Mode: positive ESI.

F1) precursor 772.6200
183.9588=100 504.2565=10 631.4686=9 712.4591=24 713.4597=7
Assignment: Tentative composition C44H87NO7P+. This scan alone may not settle the call. Much of the strong signal is not assigned to this ion. RT 22.7 min.

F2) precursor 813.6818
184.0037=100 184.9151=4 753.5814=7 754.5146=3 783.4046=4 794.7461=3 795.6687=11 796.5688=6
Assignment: Tentative composition C47H94N2O6P+. This scan alone may not settle the call. RT 22.8 min.

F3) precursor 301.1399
97.0630=9 [C4H10NaO+] 122.9892=3 136.9888=9 158.1132=4 159.1454=6 161.0357=5 163.1991=5 177.0348=4 189.1326=7 197.1753=5 240.1474=100 [C15H21NaO+•] 241.0647=13 242.1626=7 243.0927=3 245.0447=16 259.1376=25 265.2059=6 283.0511=19 284.1667=6
Assignment: Tentative composition C16H22NaO4+. This scan alone may not settle the call. RT 22.8 min.
Possible structures for C16H22O4 [M+Na]+ (probability): Dibutyl phthalate, CCCCOC(=O)c1ccccc1C(=O)OCCCC 0.26 | other 0.74

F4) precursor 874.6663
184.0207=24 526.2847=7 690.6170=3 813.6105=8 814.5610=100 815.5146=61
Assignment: Tentative composition C52H93NO7P+. This scan alone may not settle the call. Much of the strong signal is not assigned to this ion. RT 22.9 min.

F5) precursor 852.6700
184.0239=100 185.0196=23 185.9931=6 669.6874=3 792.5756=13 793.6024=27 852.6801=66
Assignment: Tentative composition C50H93NO7P+. The selected precursor is its M+2 isotope peak. RT 22.9 min.

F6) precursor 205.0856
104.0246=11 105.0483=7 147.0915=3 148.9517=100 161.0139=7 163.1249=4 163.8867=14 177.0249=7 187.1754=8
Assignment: Tentative composition C12H13O3+. This scan alone may not settle the call. Much of the strong signal is not assigned to this ion. RT 22.9 min.

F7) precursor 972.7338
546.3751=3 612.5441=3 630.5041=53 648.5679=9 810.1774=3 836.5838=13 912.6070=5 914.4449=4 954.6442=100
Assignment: Tentative composition C54H102NO13+. This scan alone may not settle the call. Much of the strong signal is not assigned to this ion. RT 23.0 min.

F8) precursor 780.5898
361.2303=24 420.2900=100 [C28H38NO2+] 639.5414=3 762.5485=12
Assignment: Tentative composition C45H83NO7P+. This scan alone may not settle the call. RT 23.0 min.

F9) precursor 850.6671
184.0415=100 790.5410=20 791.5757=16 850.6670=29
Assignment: Tentative composition C50H93NO7P+. This scan alone may not settle the call. Much of the strong signal is not assigned to this ion. RT 23.0 min.

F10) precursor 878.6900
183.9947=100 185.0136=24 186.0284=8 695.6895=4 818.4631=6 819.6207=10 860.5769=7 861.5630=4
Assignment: A weak lead: PC O-44:6, C52H94NO7P, [M+H]+. The selected precursor is its M+2 isotope peak. RT 23.1 min.

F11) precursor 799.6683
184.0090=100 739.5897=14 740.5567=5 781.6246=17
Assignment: Tentative composition C46H92N2O6P+. This scan alone may not settle the call. RT 23.1 min.

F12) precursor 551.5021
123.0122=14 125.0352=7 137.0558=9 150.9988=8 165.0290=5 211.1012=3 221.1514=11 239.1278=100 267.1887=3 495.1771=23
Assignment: Ion formula C35H67O4+; adduct and structure open. This scan alone may not settle the call. RT 23.1 min.

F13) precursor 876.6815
183.9562=100 590.3198=5 692.4857=5 693.4739=16 [C39H68NO7P+•] 816.7196=11 817.5150=9
Assignment: A weak lead: PC O-44:6, C52H94NO7P, [M+H]+. This scan alone may not settle the call. RT 23.2 min.

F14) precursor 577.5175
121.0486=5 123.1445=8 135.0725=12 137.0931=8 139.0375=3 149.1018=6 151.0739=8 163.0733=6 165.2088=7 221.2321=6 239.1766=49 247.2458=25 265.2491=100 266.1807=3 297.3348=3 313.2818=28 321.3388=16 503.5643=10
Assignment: Ion formula C37H69O4+; adduct and structure open. This scan alone may not settle the call. Much of the strong signal is not assigned to this ion. RT 23.2 min.

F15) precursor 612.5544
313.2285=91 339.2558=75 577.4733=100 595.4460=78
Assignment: Ion formula C37H74NO5+; adduct and structure open. This scan alone may not settle the call. Much of the strong signal is not assigned to this ion. RT 23.2 min.

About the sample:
MS platform: LTQ Velos ETD
Preparation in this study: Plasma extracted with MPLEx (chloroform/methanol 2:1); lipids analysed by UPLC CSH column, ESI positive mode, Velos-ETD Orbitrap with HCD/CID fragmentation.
Run type: pooled QC
Method: LC-MS/MS lipidomics, positive mode
Data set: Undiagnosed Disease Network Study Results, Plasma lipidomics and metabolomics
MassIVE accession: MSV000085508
